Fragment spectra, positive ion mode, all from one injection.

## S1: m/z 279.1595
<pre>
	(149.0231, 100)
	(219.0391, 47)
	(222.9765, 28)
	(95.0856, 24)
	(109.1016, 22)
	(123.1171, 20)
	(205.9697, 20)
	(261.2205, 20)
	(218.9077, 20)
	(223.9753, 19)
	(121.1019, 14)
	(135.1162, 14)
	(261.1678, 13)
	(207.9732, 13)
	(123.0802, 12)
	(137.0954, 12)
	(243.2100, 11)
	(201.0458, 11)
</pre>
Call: Tentatively Dibutyl phthalate, CCCCOC(=O)c1ccccc1C(=O)OCCCC or a related isomer (C16H22O4, [M+H]+). Class: Benzene and substituted derivatives. Elutes at 5231 s.
Candidates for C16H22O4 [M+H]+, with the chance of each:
Dibutyl phthalate, CCCCOC(=O)c1ccccc1C(=O)OCCCC: 0.10
Octyl hydrogen phthalate, CCCCCCCCOC(=O)c1ccccc1C(=O)O: 0.04
not listed: 0.86
Peaks:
95.0856 C7H11+
109.1016 C8H13+
121.1019 C9H13+
123.0802 C8H11O+
123.1171 C9H15+
135.1162 C10H15+
137.0954 C9H13O+
149.0231 C8H5O3+

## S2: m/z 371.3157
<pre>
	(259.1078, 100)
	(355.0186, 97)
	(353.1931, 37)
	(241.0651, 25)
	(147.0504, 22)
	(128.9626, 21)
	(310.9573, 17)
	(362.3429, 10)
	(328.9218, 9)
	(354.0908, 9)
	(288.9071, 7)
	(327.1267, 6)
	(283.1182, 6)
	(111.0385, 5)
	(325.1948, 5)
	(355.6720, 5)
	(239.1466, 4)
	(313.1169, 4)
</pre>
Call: The ion is C22H43O4+. A better scan would help confirm this. Much of the strong signal is not assigned to this ion. Elutes at 5235 s.

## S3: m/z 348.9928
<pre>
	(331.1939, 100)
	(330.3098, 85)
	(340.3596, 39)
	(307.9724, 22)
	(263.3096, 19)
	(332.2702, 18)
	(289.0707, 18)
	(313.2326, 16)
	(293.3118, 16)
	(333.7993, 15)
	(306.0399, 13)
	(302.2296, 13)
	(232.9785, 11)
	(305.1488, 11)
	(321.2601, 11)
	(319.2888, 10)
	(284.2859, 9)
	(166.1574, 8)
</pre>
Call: Likely inorganic or metal-containing ion. A better scan would help confirm this. Elutes at 5242 s.

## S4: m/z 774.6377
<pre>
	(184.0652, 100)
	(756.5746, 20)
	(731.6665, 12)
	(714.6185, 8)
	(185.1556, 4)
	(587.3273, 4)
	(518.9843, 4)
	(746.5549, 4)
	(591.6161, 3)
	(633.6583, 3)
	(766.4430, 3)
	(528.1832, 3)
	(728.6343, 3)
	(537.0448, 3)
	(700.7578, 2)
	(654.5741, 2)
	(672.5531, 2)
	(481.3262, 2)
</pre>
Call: Best ion formula, uncertain: C44H89NO7P+. Elutes at 5250 s.
Peaks:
714.6185 C42H85NO5P+ loss of C2H4O2

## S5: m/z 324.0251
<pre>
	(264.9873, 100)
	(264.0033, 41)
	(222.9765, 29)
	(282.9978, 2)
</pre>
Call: Likely inorganic or metal-containing ion. A better scan would help confirm this. Elutes at 5254 s.

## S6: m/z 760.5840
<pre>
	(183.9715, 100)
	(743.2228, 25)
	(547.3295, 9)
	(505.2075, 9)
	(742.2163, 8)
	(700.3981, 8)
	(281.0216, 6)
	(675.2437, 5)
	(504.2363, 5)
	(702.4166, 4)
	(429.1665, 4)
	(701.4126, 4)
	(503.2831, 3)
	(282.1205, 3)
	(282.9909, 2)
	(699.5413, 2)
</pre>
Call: Best ion formula, uncertain: C42H83NO8P+. A better scan would help confirm this. Much of the strong signal is not assigned to this ion. Elutes at 5257 s.

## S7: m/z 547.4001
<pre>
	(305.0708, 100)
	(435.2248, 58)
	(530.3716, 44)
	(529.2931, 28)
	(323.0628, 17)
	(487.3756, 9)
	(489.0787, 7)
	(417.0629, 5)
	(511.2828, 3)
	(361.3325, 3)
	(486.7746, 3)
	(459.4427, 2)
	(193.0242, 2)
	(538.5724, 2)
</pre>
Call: The ion is C33H55O6+. A better scan would help confirm this. Much of the strong signal is not assigned to this ion. Elutes at 5258 s.

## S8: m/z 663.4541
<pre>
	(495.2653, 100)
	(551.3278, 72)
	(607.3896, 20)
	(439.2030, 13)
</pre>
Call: Likely Tris(2,4-di-tert-butylphenyl)phosphate, CC(C)(C)c1ccc(OP(=O)(Oc2ccc(C(C)(C)C)cc2C(C)(C)C)Oc2ccc(C(C)(C)C)cc2C(C)(C)C)c(C(C)(C)C)c1 (C42H63O4P, [M+H]+). Elutes at 5261 s.
Candidates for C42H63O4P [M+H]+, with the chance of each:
Tris(2,4-di-tert-butylphenyl)phosphate, CC(C)(C)c1ccc(OP(=O)(Oc2ccc(C(C)(C)C)cc2C(C)(C)C)Oc2ccc(C(C)(C)C)cc2C(C)(C)C)c(C(C)(C)C)c1: 0.80
tris(3,5-ditert-butylphenyl) phosphate, CC(C)(C)c1cc(OP(=O)(Oc2cc(C(C)(C)C)cc(C(C)(C)C)c2)Oc2cc(C(C)(C)C)cc(C(C)(C)C)c2)cc(C(C)(C)C)c1: 0.04
not listed: 0.16
Peaks:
439.2030 C26H32O4P+
495.2653 C30H40O4P+
551.3278 C34H48O4P+
607.3896 C38H56O4P+ loss of C4H8

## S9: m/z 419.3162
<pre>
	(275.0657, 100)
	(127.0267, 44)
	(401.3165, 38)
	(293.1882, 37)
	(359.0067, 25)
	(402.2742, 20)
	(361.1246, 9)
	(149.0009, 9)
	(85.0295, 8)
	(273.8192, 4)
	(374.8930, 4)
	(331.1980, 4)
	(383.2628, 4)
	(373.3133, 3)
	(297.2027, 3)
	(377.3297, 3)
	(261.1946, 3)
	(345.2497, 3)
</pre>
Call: Best ion formula, uncertain: C26H43O4+. A better scan would help confirm this. Much of the strong signal is not assigned to this ion. Elutes at 5271 s.

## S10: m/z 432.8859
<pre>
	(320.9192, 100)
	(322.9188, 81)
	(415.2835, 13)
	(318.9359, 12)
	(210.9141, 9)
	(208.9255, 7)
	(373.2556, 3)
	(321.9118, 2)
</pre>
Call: Likely inorganic or metal-containing ion. Elutes at 5272 s.

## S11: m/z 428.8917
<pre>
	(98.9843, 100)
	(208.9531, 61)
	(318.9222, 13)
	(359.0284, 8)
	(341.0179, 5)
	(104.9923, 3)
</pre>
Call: The ion is C9H16Cl6O4P+. Elutes at 5276 s.

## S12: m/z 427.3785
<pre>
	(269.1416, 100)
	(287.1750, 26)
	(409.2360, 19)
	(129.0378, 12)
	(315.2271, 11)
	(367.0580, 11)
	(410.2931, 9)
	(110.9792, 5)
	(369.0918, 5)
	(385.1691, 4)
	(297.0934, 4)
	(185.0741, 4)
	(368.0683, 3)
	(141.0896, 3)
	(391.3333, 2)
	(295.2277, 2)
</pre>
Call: The ion is C26H51O4+. A better scan would help confirm this. Much of the strong signal is not assigned to this ion. Elutes at 5286 s.

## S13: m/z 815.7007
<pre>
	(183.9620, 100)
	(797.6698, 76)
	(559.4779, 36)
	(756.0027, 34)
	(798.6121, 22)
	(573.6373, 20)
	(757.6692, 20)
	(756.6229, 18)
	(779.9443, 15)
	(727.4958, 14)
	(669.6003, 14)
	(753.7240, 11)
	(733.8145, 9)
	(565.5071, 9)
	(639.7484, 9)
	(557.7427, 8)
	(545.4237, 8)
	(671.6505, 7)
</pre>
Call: Best ion formula, uncertain: C47H96N2O6P+. Elutes at 5289 s.

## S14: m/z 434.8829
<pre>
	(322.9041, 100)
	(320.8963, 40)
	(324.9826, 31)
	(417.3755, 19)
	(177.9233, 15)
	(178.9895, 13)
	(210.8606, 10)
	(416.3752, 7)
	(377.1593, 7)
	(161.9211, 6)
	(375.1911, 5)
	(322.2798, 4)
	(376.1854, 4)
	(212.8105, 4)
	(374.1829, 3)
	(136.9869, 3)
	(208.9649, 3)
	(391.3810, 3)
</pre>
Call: Likely inorganic or metal-containing ion. A better scan would help confirm this. Elutes at 5290 s.

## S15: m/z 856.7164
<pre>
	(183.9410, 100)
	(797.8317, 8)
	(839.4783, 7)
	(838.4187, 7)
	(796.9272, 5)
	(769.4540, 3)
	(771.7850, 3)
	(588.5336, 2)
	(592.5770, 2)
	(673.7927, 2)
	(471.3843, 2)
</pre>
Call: Best ion formula, uncertain: C50H99NO7P+. A better scan would help confirm this. Much of the strong signal is not assigned to this ion. Elutes at 5292 s.

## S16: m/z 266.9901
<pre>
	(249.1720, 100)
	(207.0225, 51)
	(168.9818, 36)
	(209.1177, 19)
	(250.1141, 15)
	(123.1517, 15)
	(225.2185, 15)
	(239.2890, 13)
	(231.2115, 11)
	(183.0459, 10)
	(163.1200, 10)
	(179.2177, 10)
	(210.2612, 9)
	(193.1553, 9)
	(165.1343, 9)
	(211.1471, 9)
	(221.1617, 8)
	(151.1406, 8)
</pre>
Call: Likely inorganic or metal-containing ion. A better scan would help confirm this. Elutes at 5293 s.

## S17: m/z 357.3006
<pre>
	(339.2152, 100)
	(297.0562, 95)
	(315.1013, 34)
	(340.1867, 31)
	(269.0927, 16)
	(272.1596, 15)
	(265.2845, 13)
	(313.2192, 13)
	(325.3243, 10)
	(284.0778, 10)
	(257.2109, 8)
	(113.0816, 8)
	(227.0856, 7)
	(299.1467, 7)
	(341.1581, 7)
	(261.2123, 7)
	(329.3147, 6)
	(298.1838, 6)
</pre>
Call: Best ion formula, uncertain: C21H41O4+. A better scan would help confirm this. Elutes at 5294 s.

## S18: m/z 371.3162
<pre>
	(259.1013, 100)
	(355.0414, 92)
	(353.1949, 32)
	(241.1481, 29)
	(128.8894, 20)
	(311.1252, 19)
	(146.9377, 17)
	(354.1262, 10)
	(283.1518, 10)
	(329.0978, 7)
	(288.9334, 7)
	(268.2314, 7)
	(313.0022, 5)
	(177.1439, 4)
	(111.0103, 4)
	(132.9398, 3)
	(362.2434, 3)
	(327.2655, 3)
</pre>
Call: The ion is C22H43O4+. A better scan would help confirm this. Much of the strong signal is not assigned to this ion. Elutes at 5298 s.

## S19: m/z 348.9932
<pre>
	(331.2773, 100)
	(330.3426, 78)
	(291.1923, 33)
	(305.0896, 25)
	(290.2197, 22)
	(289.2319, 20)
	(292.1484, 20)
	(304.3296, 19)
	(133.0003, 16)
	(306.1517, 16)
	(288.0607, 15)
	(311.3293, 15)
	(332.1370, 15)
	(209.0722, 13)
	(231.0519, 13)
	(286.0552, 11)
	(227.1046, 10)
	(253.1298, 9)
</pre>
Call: Likely inorganic or metal-containing ion. A better scan would help confirm this. Elutes at 5306 s.

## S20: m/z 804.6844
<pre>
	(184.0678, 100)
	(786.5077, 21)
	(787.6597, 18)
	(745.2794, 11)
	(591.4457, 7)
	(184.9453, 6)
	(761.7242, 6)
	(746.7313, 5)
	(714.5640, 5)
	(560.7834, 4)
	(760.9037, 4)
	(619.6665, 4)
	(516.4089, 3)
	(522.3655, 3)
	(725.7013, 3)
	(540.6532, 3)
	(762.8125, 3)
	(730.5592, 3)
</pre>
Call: Best ion formula, uncertain: C46H95NO7P+. Much of the strong signal is not assigned to this ion. Elutes at 5307 s.

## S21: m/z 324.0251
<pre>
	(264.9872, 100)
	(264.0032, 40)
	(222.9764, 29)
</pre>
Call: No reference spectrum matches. Formula candidates: C8H16KNO8P+ (score 0.10, explains 100%). Neutral losses: C2H4O2 to 264.0032. Elutes at 5318 s.

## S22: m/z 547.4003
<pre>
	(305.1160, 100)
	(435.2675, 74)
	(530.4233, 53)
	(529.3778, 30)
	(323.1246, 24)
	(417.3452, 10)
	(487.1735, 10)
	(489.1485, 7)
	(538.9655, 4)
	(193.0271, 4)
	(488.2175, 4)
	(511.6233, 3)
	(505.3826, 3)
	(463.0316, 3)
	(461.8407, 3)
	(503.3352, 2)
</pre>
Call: The ion is C33H55O6+. A better scan would help confirm this. Much of the strong signal is not assigned to this ion. Elutes at 5321 s.

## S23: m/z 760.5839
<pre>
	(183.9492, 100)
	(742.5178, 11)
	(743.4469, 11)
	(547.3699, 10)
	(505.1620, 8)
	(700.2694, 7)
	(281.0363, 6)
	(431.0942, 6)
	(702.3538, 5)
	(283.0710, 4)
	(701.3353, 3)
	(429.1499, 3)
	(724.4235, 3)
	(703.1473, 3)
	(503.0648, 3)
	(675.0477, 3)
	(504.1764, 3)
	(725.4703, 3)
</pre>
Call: Best ion formula, uncertain: C42H83NO8P+. Much of the strong signal is not assigned to this ion. Elutes at 5322 s.

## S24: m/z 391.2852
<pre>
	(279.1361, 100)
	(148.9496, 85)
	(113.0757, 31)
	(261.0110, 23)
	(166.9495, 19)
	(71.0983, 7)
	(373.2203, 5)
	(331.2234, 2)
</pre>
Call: Best ion formula, uncertain: C24H39O4+. A better scan would help confirm this. Much of the strong signal is not assigned to this ion. Elutes at 5325 s.

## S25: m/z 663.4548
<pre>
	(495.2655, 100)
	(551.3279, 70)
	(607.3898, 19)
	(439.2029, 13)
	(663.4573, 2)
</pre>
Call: Likely Tris(2,4-di-tert-butylphenyl)phosphate, CC(C)(C)c1ccc(OP(=O)(Oc2ccc(C(C)(C)C)cc2C(C)(C)C)Oc2ccc(C(C)(C)C)cc2C(C)(C)C)c(C(C)(C)C)c1 (C42H63O4P, [M+H]+). Class: Organic phosphoric acids and derivatives. Elutes at 5325 s.
Candidates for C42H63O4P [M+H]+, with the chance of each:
Tris(2,4-di-tert-butylphenyl)phosphate, CC(C)(C)c1ccc(OP(=O)(Oc2ccc(C(C)(C)C)cc2C(C)(C)C)Oc2ccc(C(C)(C)C)cc2C(C)(C)C)c(C(C)(C)C)c1: 0.80
tris(3,5-ditert-butylphenyl) phosphate, CC(C)(C)c1cc(OP(=O)(Oc2cc(C(C)(C)C)cc(C(C)(C)C)c2)Oc2cc(C(C)(C)C)cc(C(C)(C)C)c2)cc(C(C)(C)C)c1: 0.04
not listed: 0.16
Peaks:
439.2029 C26H32O4P+
495.2655 C30H40O4P+
551.3279 C34H48O4P+
607.3898 C38H56O4P+ loss of C4H8
663.4573 precursor

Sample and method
Species: Homo sapiens
Acquired on: LTQ Orbitrap Velos
This injection: extract: MPLEx chloroform/methanol, organic phase (lipids); material: cultured lung cells, lipid extract; time: 36 h; strain: Calu-3; treatment: mock infection; method: lipidomics LC-MS/MS, positive mode, C18 column, LTQ Orbitrap Velos
Study: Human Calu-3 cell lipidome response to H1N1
